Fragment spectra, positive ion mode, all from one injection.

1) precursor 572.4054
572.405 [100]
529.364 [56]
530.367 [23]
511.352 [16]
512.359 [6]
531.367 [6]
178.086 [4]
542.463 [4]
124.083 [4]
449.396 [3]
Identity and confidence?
Tentatively the lipid LPE O-24:1 (C29H60NO6P, [M+Na]+). Observed at 7.5 min.
Peak assignments: m/z 178.086 C10H12NO2+; m/z 449.396 C27H54NaO3+; m/z 511.352 C27H53NaO5P+; m/z 529.364 C27H55NaO6P+; m/z 572.405 C29H60NNaO6P+ (precursor)

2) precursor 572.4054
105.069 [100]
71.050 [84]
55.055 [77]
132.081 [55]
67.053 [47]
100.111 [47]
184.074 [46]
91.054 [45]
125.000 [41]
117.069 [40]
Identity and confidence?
Tentatively the lipid LPE O-24:1 (C29H60NO6P, [M+Na]+). This scan alone may not settle the call. Observed at 7.5 min.
Peak assignments: m/z 55.055 C4H7+; m/z 71.050 C4H7O+; m/z 91.054 C7H7+; m/z 100.111 C6H14N+; m/z 105.069 C8H9+; m/z 132.081 C9H10N+

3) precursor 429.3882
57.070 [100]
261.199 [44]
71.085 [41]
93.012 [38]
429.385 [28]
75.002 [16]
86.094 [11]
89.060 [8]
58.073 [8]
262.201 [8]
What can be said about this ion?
Fragments with one fitting formula: 89.060 C4H9O2+, 71.085 C5H11+, 57.070 C4H9+. Candidate ion formulas, none certain: C25H53N2OS+, score 0.37. Observed at 7.5 min.

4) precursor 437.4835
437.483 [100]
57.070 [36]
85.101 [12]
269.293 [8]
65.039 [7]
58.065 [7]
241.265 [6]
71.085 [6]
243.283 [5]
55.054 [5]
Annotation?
Fragments with one fitting formula: 85.101 C6H13+, 71.085 C5H11+, 65.039 C5H5+, 58.065 C3H8N+, 57.070 C4H9+, 55.054 C4H7+. Candidate ion formulas, none certain: C29H61N2+, score 0.30. Observed at 7.5 min.

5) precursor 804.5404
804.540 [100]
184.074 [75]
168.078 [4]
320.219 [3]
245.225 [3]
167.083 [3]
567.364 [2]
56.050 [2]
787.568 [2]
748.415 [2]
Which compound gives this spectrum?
Best ion formula, uncertain: C42H79NO11P+. Observed at 7.5 min.
Peak assignments: m/z 168.078 C5H15NO3P+; m/z 804.540 C42H79NO11P+ (precursor)

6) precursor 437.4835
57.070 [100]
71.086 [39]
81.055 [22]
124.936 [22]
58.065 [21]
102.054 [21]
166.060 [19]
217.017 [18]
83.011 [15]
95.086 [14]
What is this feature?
Fragments with one fitting formula: 166.060 C7H8N3O2+, 102.054 C4H8NO2+, 71.086 C5H11+, 58.065 C3H8N+, 57.070 C4H9+. Candidate ion formulas, none certain: C29H61N2+, score 0.09. Observed at 7.5 min.

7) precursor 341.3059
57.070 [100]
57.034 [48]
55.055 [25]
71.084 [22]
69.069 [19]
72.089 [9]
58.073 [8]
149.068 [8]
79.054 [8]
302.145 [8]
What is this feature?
Ion formula C21H41O3+; adduct and structure open. This scan alone may not settle the call. Observed at 7.8 min.
Peak assignments: m/z 55.055 C4H7+; m/z 57.034 C3H5O+; m/z 57.070 C4H9+; m/z 69.069 C5H9+; m/z 79.054 C6H7+

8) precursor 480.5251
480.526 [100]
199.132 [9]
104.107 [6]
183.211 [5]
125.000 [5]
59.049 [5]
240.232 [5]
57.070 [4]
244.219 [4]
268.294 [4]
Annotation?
Fragments with one fitting formula: 104.107 C5H14NO+, 59.049 C3H7O+, 57.070 C4H9+. Observed at 7.8 min.

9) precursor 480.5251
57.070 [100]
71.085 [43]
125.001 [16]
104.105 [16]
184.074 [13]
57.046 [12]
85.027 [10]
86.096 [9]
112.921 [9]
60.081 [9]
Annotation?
Fragments with one fitting formula: 86.096 C5H12N+, 71.085 C5H11+, 60.081 C3H10N+, 57.070 C4H9+. Observed at 7.8 min.

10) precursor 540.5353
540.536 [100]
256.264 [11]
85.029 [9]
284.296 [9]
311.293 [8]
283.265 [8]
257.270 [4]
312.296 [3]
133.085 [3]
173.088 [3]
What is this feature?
Best ion formula, uncertain: C34H70NO3+. Observed at 8.0 min.
Peak assignments: m/z 85.029 C4H5O2+; m/z 256.264 C16H34NO+; m/z 284.296 C18H38NO+; m/z 311.293 C20H39O2+; m/z 540.536 C34H70NO3+ (precursor)
Possible structures for C34H69NO3 [M+H]+ (probability): 2-[dodecyl(2-hydroxyethyl)amino]ethyl octadecanoate, CCCCCCCCCCCCCCCCCC(=O)OCCN(CCO)CCCCCCCCCCCC: 0.05; N-[(2S,3S,5S)-3,5-dihydroxyoctadecan-2-yl]hexadecanamide, CCCCCCCCCCCCCCCC(=O)NC(C)C(O)CC(O)CCCCCCCCCCCCC: 0.04; none of these: 0.91

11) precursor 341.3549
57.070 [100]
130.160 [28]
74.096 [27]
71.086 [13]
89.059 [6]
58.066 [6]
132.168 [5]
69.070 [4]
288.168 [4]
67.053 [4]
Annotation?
Best ion formula, uncertain: C21H45N2O+. This scan alone may not settle the call. Observed at 8.1 min.
Peak assignments: m/z 57.070 C4H9+; m/z 58.066 C3H8N+; m/z 69.070 C5H9+; m/z 71.086 C5H11+; m/z 74.096 C4H12N+; m/z 130.160 C8H20N+

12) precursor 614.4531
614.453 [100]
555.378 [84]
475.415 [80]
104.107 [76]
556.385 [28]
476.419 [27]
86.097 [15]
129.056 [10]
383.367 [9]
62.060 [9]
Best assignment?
Tentatively the lipid LPC O-24:1 (C32H66NO6P, [M+Na]+). Observed at 8.2 min.
Peak assignments: m/z 62.060 C2H8NO+; m/z 86.097 C5H12N+; m/z 104.107 C5H14NO+; m/z 475.415 C31H55O3+; m/z 555.378 C29H57NaO6P+; m/z 614.453 C32H66NNaO6P+ (precursor)

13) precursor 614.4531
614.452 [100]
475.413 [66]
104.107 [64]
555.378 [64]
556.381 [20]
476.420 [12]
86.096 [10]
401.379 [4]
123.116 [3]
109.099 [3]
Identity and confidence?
Tentatively the lipid LPC O-24:1 (C32H66NO6P, [M+Na]+). Observed at 8.2 min.
Peak assignments: m/z 86.096 C5H12N+; m/z 104.107 C5H14NO+; m/z 123.116 C9H15+; m/z 555.378 C29H57NaO6P+; m/z 614.452 C32H66NNaO6P+ (precursor)

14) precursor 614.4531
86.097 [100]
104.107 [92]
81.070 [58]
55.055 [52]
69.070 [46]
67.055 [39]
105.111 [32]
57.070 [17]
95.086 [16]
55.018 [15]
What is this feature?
Likely the lipid LPC O-24:1 (C32H66NO6P, [M+Na]+). This ion alone may not settle the call. Observed at 8.2 min.
Peak assignments: m/z 55.018 C3H3O+; m/z 55.055 C4H7+; m/z 57.070 C4H9+; m/z 67.055 C5H7+; m/z 69.070 C5H9+; m/z 81.070 C6H9+; m/z 86.097 C5H12N+; m/z 95.086 C7H11+; m/z 104.107 C5H14NO+

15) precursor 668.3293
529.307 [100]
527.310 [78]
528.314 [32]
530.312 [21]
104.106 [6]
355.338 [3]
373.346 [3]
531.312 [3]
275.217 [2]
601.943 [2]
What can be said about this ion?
Precursor loses C2H8NO4P to 527.310. Fragments with one fitting formula: 104.106 C5H14NO+. Observed at 8.3 min.

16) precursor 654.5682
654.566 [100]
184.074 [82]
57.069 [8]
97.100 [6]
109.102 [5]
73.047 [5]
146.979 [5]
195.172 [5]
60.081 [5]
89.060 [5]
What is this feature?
Fragments with one fitting formula: 109.102 C8H13+, 89.060 C4H9O2+, 60.081 C3H10N+, 57.069 C4H9+. Observed at 8.3 min.

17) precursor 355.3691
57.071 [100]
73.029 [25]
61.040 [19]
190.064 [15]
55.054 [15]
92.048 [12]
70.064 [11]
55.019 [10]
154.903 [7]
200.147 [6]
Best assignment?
Ion C22H47N2O+, likely [M+H]+ of C22H46N2O; structure open. This scan alone may not settle the call. Observed at 8.4 min.
Peak assignments: m/z 55.019 C3H3O+; m/z 55.054 C4H7+; m/z 57.071 C4H9+; m/z 70.064 C4H8N+

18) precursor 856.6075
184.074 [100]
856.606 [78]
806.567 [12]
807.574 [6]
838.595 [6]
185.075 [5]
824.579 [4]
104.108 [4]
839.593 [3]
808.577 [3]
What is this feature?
Best ion formula, uncertain: C45H88NNaO10P+. This ion alone may not settle the call. Observed at 8.5 min.
Peak assignments: m/z 104.108 C5H14NO+; m/z 824.579 C44H84NNaO9P+; m/z 838.595 C45H86NNaO9P+; m/z 856.606 C45H88NNaO10P+ (precursor)

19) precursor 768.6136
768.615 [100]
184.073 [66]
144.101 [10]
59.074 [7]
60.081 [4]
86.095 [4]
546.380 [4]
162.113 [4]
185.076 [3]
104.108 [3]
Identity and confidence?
Fragments with one fitting formula: 162.113 C7H16NO3+, 60.081 C3H10N+. Observed at 8.6 min.

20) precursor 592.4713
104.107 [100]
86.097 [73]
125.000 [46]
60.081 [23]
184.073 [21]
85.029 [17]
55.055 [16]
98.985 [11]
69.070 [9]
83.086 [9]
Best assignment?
Likely the lipid LPC O-24:1 (C32H66NO6P, [M+H]+). Observed at 8.6 min.
Peak assignments: m/z 55.055 C4H7+; m/z 60.081 C3H10N+; m/z 69.070 C5H9+; m/z 83.086 C6H11+; m/z 85.029 C4H5O2+; m/z 86.097 C5H12N+; m/z 98.985 H4O4P+; m/z 104.107 C5H14NO+; m/z 125.000 C2H6O4P+

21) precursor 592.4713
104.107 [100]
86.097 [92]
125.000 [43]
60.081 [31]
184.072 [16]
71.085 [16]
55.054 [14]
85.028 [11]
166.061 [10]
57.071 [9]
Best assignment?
Likely the lipid LPC O-24:1 (C32H66NO6P, [M+H]+). Observed at 8.7 min.
Peak assignments: m/z 55.054 C4H7+; m/z 57.071 C4H9+; m/z 60.081 C3H10N+; m/z 71.085 C5H11+; m/z 85.028 C4H5O2+; m/z 86.097 C5H12N+; m/z 104.107 C5H14NO+; m/z 125.000 C2H6O4P+

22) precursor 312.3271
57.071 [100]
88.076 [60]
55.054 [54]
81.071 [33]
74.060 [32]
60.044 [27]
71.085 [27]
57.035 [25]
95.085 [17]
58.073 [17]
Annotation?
Best ion formula, uncertain: C20H42NO+. Observed at 8.7 min.
Peak assignments: m/z 55.054 C4H7+; m/z 57.071 C4H9+; m/z 60.044 C2H6NO+; m/z 71.085 C5H11+; m/z 74.060 C3H8NO+; m/z 81.071 C6H9+; m/z 88.076 C4H10NO+; m/z 95.085 C7H11+

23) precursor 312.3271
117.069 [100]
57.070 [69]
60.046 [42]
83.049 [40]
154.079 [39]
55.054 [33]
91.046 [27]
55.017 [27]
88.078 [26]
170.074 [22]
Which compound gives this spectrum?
Best ion formula, uncertain: C20H42NO+. Observed at 8.7 min.

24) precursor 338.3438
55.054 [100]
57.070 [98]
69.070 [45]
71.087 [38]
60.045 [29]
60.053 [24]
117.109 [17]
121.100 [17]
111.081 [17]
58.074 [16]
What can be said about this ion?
Ion C22H44NO+, likely [M+H]+ of C22H43NO; structure open. This scan alone may not settle the call. Observed at 9.0 min.
Peak assignments: m/z 55.054 C4H7+; m/z 57.070 C4H9+; m/z 60.045 C2H6NO+; m/z 69.070 C5H9+; m/z 111.081 C7H11O+; m/z 121.100 C9H13+

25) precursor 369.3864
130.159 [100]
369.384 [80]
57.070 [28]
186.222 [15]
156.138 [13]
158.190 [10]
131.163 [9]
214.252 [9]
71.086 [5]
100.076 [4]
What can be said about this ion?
Ion C23H49N2O+, likely [M+H]+ of C23H48N2O; structure open. Observed at 9.1 min.
Peak assignments: m/z 57.070 C4H9+; m/z 71.086 C5H11+; m/z 130.159 C8H20N+; m/z 156.138 C9H18NO+; m/z 158.190 C10H24N+; m/z 186.222 C12H28N+; m/z 214.252 C14H32N+; m/z 369.384 C23H49N2O+ (precursor)
Possible structures for C23H48N2O [M+H]+ (probability): CCCCCCCCCCCCCCNC(=O)N(CCCC)CCCC (in silico): 0.14; none of these: 0.86

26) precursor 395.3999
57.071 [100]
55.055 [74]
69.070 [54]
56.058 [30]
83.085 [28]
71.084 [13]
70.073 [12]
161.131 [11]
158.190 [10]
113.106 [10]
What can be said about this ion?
Best ion formula, uncertain: C25H51N2O+. This scan alone may not settle the call. Observed at 9.1 min.
Peak assignments: m/z 55.055 C4H7+; m/z 57.071 C4H9+; m/z 69.070 C5H9+; m/z 83.085 C6H11+; m/z 113.106 C6H13N2+; m/z 158.190 C10H24N+

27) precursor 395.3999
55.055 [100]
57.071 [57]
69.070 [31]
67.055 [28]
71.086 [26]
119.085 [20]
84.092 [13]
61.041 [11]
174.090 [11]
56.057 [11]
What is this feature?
Best ion formula, uncertain: C25H51N2O+. This scan alone may not settle the call. Observed at 9.1 min.
Peak assignments: m/z 55.055 C4H7+; m/z 57.071 C4H9+; m/z 67.055 C5H7+; m/z 69.070 C5H9+; m/z 71.086 C5H11+; m/z 119.085 C9H11+

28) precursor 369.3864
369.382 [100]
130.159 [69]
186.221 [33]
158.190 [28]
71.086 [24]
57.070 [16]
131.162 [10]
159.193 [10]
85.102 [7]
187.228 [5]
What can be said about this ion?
Ion C23H49N2O+, likely [M+H]+ of C23H48N2O; structure open. This scan alone may not settle the call. Observed at 9.2 min.
Peak assignments: m/z 57.070 C4H9+; m/z 71.086 C5H11+; m/z 130.159 C8H20N+; m/z 158.190 C10H24N+; m/z 186.221 C12H28N+; m/z 369.382 C23H49N2O+ (precursor)

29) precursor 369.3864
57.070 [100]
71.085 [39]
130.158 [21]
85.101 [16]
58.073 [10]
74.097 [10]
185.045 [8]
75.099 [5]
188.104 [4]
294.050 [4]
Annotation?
Ion C23H49N2O+, likely [M+H]+ of C23H48N2O; structure open. This scan alone may not settle the call. Observed at 9.2 min.
Peak assignments: m/z 57.070 C4H9+; m/z 71.085 C5H11+; m/z 74.097 C4H12N+; m/z 85.101 C6H13+; m/z 130.158 C8H20N+
Possible structures for C23H48N2O [M+H]+ (probability): 1-decyl-3-dodecylurea, CCCCCCCCCCCCNC(=O)NCCCCCCCCCC: 0.21; 1-octyl-3-tetradecylurea, CCCCCCCCCCCCCCNC(=O)NCCCCCCCC: 0.08; none of these: 0.71

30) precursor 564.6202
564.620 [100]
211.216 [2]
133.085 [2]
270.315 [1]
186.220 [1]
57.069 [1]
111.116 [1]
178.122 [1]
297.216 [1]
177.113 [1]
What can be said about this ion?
Best ion formula, uncertain: C37H78N3+. This scan alone may not settle the call. Observed at 9.4 min.

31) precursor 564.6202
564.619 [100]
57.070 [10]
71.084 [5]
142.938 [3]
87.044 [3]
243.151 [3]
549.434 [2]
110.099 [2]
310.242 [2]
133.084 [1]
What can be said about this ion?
Best ion formula, uncertain: C37H78N3+. This scan alone may not settle the call. Observed at 9.5 min.

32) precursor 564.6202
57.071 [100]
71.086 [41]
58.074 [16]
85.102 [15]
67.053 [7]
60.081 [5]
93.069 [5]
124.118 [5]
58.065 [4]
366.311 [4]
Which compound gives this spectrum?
Best ion formula, uncertain: C37H78N3+. This scan alone may not settle the call. Observed at 9.5 min.
Peak assignments: m/z 57.071 C4H9+; m/z 58.065 C3H8N+; m/z 60.081 C3H10N+; m/z 71.086 C5H11+; m/z 85.102 C6H13+

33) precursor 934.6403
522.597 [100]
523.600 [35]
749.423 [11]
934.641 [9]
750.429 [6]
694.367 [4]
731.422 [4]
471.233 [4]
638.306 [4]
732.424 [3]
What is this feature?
Best ion formula, uncertain: C56H88NO10+. This scan alone may not settle the call. Observed at 9.5 min.
Peak assignments: m/z 522.597 C36H76N+; m/z 749.423 C44H61O10+; m/z 934.641 C56H88NO10+ (precursor)

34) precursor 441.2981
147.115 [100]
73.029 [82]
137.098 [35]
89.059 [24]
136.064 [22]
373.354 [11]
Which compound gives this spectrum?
Best ion formula, uncertain: C26H42NaO4+. This scan alone may not settle the call. Observed at 9.7 min.

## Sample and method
Species: Tunicata
Instrument: 6545 Q-TOF LC/MS
Preparation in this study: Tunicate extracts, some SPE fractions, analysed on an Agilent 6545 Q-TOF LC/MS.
Method: Agilent 6545 Q-TOF LC/MS
Material: tunicate
Project: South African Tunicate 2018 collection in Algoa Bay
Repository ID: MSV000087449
